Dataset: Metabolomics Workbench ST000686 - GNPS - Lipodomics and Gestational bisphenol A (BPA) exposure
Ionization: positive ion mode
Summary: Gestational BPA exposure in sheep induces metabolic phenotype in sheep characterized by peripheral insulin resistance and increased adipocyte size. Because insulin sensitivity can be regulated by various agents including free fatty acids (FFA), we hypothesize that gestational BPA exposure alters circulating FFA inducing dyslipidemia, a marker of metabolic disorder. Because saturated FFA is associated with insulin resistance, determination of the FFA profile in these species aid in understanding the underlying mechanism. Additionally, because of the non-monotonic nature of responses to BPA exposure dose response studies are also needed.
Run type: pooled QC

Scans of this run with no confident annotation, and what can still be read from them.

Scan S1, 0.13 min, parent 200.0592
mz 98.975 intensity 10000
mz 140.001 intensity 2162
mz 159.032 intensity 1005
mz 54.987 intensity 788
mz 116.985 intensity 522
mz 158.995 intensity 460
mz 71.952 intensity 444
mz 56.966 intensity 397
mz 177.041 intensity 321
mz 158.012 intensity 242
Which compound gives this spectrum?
Reads as calcium adduct ion (CaC7H14NO3+).

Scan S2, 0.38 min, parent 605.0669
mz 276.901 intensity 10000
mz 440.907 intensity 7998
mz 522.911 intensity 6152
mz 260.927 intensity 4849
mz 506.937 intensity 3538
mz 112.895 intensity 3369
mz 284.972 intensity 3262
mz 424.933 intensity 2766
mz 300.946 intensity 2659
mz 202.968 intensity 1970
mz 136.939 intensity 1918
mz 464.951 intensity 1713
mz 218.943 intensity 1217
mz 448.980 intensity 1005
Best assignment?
Likely inorganic or metal-containing ion.

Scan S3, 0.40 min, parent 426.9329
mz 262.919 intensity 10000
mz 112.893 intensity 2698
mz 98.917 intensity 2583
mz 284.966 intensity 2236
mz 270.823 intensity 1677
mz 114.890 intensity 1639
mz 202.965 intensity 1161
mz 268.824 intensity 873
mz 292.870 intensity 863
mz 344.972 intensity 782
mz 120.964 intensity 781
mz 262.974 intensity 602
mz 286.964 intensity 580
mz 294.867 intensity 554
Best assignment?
Likely inorganic or metal-containing ion.

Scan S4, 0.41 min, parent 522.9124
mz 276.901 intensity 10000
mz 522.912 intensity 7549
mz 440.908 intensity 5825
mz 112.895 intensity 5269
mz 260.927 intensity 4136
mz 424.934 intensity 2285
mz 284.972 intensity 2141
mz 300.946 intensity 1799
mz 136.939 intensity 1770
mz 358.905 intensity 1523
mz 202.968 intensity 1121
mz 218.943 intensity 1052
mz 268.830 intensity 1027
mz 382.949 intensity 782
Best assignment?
Likely inorganic or metal-containing ion.

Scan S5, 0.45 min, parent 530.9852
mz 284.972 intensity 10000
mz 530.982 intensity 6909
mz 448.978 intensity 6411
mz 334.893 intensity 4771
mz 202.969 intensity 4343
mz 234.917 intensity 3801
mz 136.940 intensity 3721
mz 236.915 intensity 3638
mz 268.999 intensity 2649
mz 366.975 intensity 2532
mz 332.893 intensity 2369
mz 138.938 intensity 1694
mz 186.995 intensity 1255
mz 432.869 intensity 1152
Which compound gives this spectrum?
Likely inorganic or metal-containing ion.

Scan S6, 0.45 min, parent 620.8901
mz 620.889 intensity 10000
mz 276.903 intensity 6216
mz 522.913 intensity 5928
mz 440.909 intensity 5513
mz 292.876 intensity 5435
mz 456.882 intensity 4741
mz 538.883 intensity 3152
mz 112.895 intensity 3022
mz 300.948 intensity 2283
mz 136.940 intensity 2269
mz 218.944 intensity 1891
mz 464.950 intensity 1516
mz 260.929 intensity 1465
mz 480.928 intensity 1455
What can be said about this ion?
Likely inorganic or metal-containing ion.

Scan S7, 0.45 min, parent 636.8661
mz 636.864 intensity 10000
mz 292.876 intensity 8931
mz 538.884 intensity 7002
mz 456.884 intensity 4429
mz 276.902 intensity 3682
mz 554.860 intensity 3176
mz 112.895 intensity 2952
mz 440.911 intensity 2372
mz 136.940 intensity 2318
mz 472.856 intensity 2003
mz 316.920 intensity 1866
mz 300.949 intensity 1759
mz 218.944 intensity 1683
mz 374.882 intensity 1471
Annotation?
Likely inorganic or metal-containing ion.

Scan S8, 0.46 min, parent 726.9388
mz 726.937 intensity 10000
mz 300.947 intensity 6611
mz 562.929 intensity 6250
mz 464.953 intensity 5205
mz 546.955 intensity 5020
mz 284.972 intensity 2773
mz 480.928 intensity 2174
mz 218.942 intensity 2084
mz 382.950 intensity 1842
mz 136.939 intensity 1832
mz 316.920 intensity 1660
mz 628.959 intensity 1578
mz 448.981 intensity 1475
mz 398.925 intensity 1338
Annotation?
Reads as salt cluster ion (C14H24O18PNa6K2+).

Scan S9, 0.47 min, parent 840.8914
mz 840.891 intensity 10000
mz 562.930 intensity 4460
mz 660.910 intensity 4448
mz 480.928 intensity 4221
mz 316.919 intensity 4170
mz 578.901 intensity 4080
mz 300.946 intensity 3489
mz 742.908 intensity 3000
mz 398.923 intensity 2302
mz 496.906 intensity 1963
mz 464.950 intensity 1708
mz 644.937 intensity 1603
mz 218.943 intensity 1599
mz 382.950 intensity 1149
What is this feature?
Precursor loses H3PO4 to 742.908. Formula: undetermined. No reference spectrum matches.

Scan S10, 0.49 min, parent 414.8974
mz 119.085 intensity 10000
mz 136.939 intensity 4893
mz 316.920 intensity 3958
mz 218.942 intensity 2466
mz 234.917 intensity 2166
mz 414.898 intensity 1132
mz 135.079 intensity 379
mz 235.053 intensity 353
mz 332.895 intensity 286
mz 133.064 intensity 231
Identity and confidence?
Likely inorganic or metal-containing ion. A better scan would help confirm this.

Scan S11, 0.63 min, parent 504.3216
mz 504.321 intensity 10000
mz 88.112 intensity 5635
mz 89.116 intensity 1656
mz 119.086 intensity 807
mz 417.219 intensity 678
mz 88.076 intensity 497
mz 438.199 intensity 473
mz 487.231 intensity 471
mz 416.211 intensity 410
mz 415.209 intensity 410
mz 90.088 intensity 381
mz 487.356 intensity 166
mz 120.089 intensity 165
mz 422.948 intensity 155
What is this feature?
By mass alone: 119.086 C9H11+, 88.112 C5H14N+, 88.076 C4H10NO+. Formula: undetermined. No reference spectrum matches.

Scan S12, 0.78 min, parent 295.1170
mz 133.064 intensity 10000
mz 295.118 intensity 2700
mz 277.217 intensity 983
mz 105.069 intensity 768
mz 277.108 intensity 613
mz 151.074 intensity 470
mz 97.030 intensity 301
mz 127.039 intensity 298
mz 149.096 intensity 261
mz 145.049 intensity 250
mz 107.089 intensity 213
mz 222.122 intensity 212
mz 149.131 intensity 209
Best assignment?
Best ion formula, uncertain: C15H19O6+. A better scan would help confirm this.
Annotated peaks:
  295.118 precursor
  277.108 C15H17O5+ loss of H2O
  151.074 C9H11O2+
  133.064 C9H9O+
  105.069 C8H9+

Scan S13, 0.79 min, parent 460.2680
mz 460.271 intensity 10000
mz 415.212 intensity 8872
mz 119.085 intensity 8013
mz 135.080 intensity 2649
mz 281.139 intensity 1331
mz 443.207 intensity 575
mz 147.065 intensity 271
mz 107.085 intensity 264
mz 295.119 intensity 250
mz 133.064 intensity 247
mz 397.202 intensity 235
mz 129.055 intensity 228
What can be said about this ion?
Best ion formula, uncertain: C26H38NO6+.
Annotated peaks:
  460.271 precursor
  415.212 C24H31O6+ loss of C2H7N
  281.139 C15H21O5+
  135.080 C9H11O+
  119.085 C9H11+

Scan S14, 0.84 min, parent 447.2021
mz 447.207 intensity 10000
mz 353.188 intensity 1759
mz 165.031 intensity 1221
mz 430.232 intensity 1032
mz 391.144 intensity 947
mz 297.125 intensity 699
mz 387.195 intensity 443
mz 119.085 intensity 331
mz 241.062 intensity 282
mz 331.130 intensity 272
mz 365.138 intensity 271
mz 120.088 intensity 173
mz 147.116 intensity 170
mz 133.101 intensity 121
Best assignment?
By mass alone: 133.101 C10H13+, 119.085 C9H11+. Formula: undetermined. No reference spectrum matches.

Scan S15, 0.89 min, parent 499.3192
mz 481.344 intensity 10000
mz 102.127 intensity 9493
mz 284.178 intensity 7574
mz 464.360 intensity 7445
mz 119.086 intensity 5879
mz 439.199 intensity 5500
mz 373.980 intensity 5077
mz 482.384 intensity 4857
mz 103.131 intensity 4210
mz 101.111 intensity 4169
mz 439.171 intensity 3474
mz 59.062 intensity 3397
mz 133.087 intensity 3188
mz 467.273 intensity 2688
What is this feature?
By mass alone: 119.086 C9H11+, 102.127 C6H16N+, 59.062 C2H7N2+. Formula: undetermined. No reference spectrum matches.

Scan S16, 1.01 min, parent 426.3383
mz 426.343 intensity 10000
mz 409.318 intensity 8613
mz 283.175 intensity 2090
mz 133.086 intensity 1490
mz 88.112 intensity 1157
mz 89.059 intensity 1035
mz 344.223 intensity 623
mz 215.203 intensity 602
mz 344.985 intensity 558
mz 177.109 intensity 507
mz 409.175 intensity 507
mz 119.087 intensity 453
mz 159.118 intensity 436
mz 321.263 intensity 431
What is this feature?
C21H48NO7+; most likely C21H44O7 as [M+NH4]+. No structure assigned. Class: Organooxygen compounds.
Candidates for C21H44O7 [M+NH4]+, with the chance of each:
  CCCCCCCCCOCCOCCOCCOCCOCCOCCO: 45%
  something else: 55%
Annotated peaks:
  426.343 precursor
  409.318 C21H45O7+ loss of NH3
  321.263 C17H37O5+
  283.175 C12H27O7+
  133.086 C6H13O3+
  89.059 C4H9O2+

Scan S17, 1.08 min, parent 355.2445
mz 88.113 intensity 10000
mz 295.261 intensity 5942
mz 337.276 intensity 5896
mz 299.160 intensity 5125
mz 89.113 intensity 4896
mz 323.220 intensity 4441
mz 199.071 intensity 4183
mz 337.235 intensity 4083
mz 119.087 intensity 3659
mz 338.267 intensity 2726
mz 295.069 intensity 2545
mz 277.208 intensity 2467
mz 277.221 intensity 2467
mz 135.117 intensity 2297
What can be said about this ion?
Precursor loses H2O to 337.235. By mass alone: 135.117 C10H15+, 88.113 C5H14N+. Formula: undetermined. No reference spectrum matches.

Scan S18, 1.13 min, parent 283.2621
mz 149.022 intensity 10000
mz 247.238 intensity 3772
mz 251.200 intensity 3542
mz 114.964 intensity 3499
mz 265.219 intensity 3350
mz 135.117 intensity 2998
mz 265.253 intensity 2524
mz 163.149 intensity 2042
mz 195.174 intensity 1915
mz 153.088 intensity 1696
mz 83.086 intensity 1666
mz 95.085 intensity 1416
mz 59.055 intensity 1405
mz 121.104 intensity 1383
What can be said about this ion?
The ion is C18H35O2+. A better scan would help confirm this. Much of the strong signal is not assigned to this ion.

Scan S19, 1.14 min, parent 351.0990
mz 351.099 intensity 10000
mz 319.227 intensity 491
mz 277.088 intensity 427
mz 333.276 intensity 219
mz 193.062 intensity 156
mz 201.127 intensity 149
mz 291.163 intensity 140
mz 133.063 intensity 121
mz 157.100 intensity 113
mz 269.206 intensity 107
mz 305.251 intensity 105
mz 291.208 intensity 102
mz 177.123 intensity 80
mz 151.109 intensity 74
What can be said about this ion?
The ion is C19H20KO4+. Another ion of the same compound would help confirm this.

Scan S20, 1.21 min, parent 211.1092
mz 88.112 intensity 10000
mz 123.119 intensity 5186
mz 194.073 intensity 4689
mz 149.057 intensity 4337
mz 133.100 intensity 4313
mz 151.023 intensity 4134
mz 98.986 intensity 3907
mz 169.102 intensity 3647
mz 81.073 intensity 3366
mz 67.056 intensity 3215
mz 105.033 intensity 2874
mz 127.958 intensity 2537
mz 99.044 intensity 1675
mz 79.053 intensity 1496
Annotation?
Best ion formula, uncertain: C8H20O4P+. This spectrum alone may not be enough to confirm it.

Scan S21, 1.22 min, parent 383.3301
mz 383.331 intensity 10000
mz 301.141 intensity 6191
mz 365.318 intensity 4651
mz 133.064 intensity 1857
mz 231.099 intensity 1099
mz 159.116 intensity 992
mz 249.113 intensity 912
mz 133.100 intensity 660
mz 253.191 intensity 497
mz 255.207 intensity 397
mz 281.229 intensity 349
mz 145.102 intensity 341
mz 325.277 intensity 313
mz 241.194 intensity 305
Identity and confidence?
The ion is C27H43O+. A better scan would help confirm this.

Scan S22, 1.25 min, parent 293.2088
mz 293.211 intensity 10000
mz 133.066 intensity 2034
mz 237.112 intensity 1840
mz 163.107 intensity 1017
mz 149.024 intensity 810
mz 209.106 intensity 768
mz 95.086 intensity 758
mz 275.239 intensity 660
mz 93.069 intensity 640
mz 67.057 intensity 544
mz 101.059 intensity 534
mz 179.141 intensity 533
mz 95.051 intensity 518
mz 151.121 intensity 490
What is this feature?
By mass alone: 95.086 C7H11+. Formula: undetermined. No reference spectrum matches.

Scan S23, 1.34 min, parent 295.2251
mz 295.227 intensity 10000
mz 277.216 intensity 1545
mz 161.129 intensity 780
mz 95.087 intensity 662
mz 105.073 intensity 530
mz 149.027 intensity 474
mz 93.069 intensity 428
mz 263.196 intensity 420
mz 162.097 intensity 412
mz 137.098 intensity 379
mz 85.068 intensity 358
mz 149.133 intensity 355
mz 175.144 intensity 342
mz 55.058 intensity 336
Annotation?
Best ion formula, uncertain: C18H31O3+. A better scan would help confirm this.

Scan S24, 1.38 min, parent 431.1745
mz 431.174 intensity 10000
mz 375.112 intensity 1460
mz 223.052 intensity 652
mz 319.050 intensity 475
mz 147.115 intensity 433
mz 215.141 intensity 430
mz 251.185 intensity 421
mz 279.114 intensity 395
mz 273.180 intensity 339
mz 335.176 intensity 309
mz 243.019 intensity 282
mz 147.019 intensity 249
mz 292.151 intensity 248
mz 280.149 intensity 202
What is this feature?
Precursor loses C4H8 to 375.112. Formula candidates: C21H27N4O4S+ (91% of fragment height). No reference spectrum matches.

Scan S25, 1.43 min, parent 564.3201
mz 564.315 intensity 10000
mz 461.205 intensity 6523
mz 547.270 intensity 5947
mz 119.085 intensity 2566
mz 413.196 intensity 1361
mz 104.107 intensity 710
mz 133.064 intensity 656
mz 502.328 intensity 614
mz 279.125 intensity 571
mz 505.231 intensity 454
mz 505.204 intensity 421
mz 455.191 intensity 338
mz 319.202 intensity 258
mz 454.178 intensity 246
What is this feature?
By mass alone: 119.085 C9H11+, 104.107 C5H14NO+. Formula: undetermined. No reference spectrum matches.

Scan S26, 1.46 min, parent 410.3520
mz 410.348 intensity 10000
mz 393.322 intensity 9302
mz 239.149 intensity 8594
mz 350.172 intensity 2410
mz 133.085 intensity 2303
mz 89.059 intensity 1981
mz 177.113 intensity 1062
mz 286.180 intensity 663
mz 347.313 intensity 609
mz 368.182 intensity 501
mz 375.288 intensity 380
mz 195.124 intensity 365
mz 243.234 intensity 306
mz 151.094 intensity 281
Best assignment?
[M+NH4]+ of C21H44O6; a weak lead is 2-[2-[2-[2-(2-undecoxyethoxy)ethoxy]ethoxy]ethoxy]ethanol, CCCCCCCCCCCOCCOCCOCCOCCOCCO or something close to it.
Candidates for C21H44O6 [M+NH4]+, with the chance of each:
  2-[2-[2-[2-(2-undecoxyethoxy)ethoxy]ethoxy]ethoxy]ethanol, CCCCCCCCCCCOCCOCCOCCOCCOCCO: 54%
  CCCCCCCCCC(C)OCCOCCOCCOCCOCCO: 6%
  CCCCCCCC(C)CCOCCOCCOCCOCCOCCO: 5%
  CCCCCCCCC(C)COCCOCCOCCOCCOCCO: 5%
  something else: 30%
Annotated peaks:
  410.348 precursor
  393.322 C21H45O6+ loss of NH3
  347.313 C20H43O4+ loss of CH5NO2
  239.149 C10H23O6+

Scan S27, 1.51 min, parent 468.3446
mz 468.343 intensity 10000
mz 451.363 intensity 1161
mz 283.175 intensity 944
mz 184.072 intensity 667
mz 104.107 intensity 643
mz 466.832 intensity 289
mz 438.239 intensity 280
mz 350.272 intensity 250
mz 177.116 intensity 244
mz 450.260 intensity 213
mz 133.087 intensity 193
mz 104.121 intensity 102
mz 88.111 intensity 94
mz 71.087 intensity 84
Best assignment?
By mass alone: 104.107 C5H14NO+, 88.111 C5H14N+, 71.087 C5H11+. Often a marker: 104.107 (choline); isomers are possible. Formula: undetermined. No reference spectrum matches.

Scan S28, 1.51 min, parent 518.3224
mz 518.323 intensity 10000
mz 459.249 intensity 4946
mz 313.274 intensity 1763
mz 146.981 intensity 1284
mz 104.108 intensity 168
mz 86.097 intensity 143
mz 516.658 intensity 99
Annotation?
A weak lead: LPC 16:0, C24H50NO7P, [M+Na]+.
Annotated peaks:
  518.323 precursor
  459.249 C21H41NaO7P+ loss of C3H9N
  313.274 C19H37O3+
  146.981 C2H5NaO4P+

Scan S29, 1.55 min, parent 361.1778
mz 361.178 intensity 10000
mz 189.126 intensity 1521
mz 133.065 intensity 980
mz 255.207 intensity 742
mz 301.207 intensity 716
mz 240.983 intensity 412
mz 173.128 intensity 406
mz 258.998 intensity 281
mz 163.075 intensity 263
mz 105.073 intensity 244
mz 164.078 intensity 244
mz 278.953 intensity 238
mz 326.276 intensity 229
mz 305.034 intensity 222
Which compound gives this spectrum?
The ion is C22H26NaO3+. Another ion of the same compound would help confirm this.
